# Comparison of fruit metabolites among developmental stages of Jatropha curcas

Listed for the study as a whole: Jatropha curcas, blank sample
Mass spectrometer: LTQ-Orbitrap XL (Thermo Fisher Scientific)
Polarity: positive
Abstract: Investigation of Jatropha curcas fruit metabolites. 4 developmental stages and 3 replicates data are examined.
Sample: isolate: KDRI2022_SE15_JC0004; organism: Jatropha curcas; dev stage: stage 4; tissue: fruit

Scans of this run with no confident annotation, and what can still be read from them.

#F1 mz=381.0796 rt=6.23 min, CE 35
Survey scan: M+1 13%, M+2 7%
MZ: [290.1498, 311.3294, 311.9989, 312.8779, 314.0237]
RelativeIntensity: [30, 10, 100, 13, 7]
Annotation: Likely inorganic or metal-containing ion. A better scan would help confirm this. (p = 0.78)

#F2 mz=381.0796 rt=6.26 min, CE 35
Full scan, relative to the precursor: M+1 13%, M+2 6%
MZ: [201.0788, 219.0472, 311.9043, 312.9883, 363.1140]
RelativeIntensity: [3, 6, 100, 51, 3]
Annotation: Likely inorganic or metal-containing ion. A better scan would help confirm this. (p = 0.78)

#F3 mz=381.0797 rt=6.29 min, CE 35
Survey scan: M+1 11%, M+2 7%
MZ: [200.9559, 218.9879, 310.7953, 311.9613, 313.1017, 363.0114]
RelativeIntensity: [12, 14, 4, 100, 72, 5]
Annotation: Likely inorganic or metal-containing ion. A better scan would help confirm this. (p = 0.78)

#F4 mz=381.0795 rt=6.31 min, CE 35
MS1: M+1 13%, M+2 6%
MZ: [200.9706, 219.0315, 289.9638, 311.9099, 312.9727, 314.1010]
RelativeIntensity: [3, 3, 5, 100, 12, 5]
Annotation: Likely inorganic or metal-containing ion. (p = 0.80)

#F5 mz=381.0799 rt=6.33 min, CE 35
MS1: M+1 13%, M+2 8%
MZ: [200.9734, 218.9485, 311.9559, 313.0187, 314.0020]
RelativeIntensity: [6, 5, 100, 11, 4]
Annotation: Likely inorganic or metal-containing ion. (p = 0.65)

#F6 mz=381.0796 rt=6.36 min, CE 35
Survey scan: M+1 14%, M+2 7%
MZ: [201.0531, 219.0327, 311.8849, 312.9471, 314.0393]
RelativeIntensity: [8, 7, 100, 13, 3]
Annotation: Likely inorganic or metal-containing ion. A better scan would help confirm this. (p = 0.78)

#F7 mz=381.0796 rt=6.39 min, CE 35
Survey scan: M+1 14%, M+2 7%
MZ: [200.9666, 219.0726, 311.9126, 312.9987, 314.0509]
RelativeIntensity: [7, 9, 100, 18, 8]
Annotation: Likely inorganic or metal-containing ion. (p = 0.80)

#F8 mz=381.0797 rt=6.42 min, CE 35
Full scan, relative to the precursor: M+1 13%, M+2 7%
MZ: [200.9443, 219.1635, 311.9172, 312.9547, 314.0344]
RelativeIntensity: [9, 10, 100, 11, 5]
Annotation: Likely inorganic or metal-containing ion. (p = 0.65)

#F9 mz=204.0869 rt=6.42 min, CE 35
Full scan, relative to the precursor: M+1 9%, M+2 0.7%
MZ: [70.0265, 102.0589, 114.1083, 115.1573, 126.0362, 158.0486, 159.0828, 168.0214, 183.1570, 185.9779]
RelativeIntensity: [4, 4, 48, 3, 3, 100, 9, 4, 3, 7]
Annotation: Best ion formula, uncertain: C8H14NO5+. This ion alone may not settle the call. Some main peaks are unassigned, so the spectrum may be mixed.

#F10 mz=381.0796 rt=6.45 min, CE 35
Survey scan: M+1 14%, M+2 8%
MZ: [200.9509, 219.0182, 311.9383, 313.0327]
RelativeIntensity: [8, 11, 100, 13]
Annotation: Likely inorganic or metal-containing ion. A better scan would help confirm this. (p = 0.78)

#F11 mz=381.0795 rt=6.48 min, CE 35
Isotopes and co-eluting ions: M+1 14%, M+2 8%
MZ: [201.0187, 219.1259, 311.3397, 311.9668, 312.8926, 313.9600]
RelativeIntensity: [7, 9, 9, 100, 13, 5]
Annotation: Likely inorganic or metal-containing ion. A better scan would help confirm this. (p = 0.78)

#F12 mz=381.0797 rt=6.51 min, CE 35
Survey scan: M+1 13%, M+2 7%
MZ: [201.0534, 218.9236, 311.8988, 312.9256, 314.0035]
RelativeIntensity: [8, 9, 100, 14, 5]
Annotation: Likely inorganic or metal-containing ion. (p = 0.65)

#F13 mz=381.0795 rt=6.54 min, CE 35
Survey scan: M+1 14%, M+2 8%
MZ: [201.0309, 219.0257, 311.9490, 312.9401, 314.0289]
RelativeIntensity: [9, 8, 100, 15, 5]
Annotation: Likely inorganic or metal-containing ion. A better scan would help confirm this. (p = 0.78)

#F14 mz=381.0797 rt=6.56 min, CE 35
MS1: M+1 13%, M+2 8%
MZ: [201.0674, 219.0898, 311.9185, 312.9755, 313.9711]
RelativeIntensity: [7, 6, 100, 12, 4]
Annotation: Likely inorganic or metal-containing ion. (p = 0.65)

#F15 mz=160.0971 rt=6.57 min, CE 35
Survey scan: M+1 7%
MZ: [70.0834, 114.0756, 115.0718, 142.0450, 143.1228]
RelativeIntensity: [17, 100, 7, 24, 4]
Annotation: Ion formula C7H14NO3+; adduct and structure open. A better scan would help confirm this. Some main peaks are unassigned, so the spectrum may be mixed.

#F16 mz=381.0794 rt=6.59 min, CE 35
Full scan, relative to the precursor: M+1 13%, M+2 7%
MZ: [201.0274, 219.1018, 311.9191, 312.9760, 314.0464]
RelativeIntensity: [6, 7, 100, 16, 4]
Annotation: Likely inorganic or metal-containing ion. A better scan would help confirm this. (p = 0.78)
